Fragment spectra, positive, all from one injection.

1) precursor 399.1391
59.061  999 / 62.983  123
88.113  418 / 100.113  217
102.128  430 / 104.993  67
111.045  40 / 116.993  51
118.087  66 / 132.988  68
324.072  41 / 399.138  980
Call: By mass alone: 118.087 C5H12NO2+, 102.128 C6H16N+, 100.113 C6H14N+, 88.113 C5H14N+, 59.061 C2H7N2+. Formula candidates: C17H23N2O9+ (89% of fragment height). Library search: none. It comes off at 1.8 min.

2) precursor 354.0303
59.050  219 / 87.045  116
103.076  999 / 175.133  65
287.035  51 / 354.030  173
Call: By mass alone: 87.045 C4H7O2+, 59.050 C3H7O+. No confident formula. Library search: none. It comes off at 1.9 min.

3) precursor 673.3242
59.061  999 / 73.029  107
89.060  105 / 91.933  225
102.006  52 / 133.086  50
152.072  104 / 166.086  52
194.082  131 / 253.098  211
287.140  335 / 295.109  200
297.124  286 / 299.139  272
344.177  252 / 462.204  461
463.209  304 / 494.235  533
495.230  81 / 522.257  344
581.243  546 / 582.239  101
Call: By mass alone: 89.060 C4H9O2+, 73.029 C3H5O2+, 59.061 C2H7N2+. No confident formula. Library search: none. It comes off at 2.4 min.

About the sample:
Sample origin: Homo sapiens
Instrument: Q-Exactive
Preparation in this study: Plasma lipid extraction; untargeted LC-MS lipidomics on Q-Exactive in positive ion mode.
Clinical group: early-stage lung cancer
Material: plasma
Method: positive mode LC-MS, Q-Exactive
Dataset: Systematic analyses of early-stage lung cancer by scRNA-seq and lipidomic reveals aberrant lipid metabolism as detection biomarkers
